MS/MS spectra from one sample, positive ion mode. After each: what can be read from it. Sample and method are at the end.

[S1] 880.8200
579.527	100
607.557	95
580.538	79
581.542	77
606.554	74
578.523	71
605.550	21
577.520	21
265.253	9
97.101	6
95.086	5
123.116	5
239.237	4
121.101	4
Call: Tentative composition C55H108NO6+. The selected precursor is its M+2 isotope peak. tR 1719 s.

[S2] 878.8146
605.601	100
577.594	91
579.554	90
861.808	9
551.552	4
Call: Tentative composition C55H108NO6+. This scan alone may not settle the call. tR 1717 s.

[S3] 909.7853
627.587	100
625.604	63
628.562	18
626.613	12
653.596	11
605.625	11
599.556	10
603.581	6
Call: The ion is C57H106NaO6+. This scan alone may not settle the call. tR 1716 s.

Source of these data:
Organism: Homo sapiens
Instrument: LTQ Velos ETD
Study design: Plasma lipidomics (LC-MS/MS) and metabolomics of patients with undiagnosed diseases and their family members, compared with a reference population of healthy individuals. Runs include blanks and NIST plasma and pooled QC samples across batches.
Material: blood plasma
Method: LC-MS/MS lipidomics, positive mode
Clinical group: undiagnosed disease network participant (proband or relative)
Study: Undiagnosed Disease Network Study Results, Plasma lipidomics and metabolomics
